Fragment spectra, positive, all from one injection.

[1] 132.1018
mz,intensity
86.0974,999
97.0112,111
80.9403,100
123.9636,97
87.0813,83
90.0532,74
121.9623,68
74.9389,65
Precursor loses CH2O2 to 86.0974. Tentatively Leucine, CC(C)CC(N)C(=O)O or a related isomer (C6H13NO2, [M+H]+). Likely class: Carboxylic acids and derivatives. tR 310 s.
Chance of each structure for C6H13NO2 [M+H]+: Leucine, CC(C)CC(N)C(=O)O, p=52%; none of these, p=48%

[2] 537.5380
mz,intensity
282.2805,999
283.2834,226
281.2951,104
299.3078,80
Tentatively N-[2-(hexadecanoylamino)ethyl]hexadecanamide, CCCCCCCCCCCCCCCC(=O)NCCNC(=O)CCCCCCCCCCCCCCC or a related isomer (C34H68N2O2, [M+H]+). Likely class: Fatty Acyls. tR 318 s.
Chance of each structure for C34H68N2O2 [M+H]+: N-[2-(hexadecanoylamino)ethyl]hexadecanamide, CCCCCCCCCCCCCCCC(=O)NCCNC(=O)CCCCCCCCCCCCCCC, p=68%; none of these, p=32%

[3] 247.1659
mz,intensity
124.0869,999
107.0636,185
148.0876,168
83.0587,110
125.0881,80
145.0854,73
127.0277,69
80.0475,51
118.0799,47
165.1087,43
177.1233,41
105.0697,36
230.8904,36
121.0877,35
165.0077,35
Ion formula probably C12H19N6+. tR 298 s.

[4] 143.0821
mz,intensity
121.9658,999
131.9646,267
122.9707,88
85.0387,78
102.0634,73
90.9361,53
Reads as inorganic or metal-containing ion. tR 315 s.

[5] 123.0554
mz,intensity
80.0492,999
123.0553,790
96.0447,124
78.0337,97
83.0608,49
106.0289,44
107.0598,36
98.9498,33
Precursor loses HCN to 96.0447, HNCO to 80.0492. [M+H]+ of C6H6N2O, probably Nicotinamide, NC(=O)c1cccnc1. Likely class: Pyridines and derivatives. tR 325 s.
Chance of each structure for C6H6N2O [M+H]+: Nicotinamide, NC(=O)c1cccnc1, p=89%; none of these, p=11%

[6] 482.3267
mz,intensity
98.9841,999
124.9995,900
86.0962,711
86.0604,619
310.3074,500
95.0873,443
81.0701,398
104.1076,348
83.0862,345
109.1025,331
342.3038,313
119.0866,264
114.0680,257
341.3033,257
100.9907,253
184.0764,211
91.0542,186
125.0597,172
By mass alone: 104.1076 C5H14NO+, 86.0962 C5H12N+, 86.0604 C4H8NO+, 83.0862 C6H11+, 81.0701 C6H9+. Often a marker: 104.1076 (choline), 86.0962 (leucine or isoleucine immonium); isomers are possible. Candidate ion formulas, none certain: C23H49NO7P+ (87% of fragment height). tR 287 s.

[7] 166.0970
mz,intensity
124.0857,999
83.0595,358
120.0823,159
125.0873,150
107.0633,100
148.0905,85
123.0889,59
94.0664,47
Precursor loses C2H2O to 124.0857. C8H12N3O+; most likely C8H11N3O as [M+H]+. No structure assigned. tR 304 s.
Chance of each structure for C8H11N3O [M+H]+: N-(2,5-dimethylpyrimidin-4-yl)acetamide, CC(=O)Nc1nc(C)ncc1C (in silico), p=9%; CC(=O)Nc1cnc(C)nc1C (in silico), p=4%; CC(=O)Nc1nc(C)cnc1C (in silico), p=4%; none of these, p=83%

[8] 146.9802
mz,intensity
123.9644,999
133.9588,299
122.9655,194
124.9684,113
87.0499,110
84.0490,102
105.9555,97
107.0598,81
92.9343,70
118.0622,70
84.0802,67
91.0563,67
Reads as inorganic or metal-containing ion. tR 316 s.

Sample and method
Sample origin: Mus musculus
Mass spectrometer: maXis
Study design: Mice were infected with Trypanosoma cruzi strains and hearts were sampled during acute and chronic infection alongside uninfected age-matched controls. Hearts were divided into sections from base to apex and extracted with aqueous and organic solvents to map metabolite changes in Chagas disease.
Health: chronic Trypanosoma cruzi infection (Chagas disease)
Material: heart tissue
Project: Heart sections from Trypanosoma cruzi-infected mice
Tags: Trypanosoma cruzi, Chagas disease, heart sections, cell culture, parasite, acute
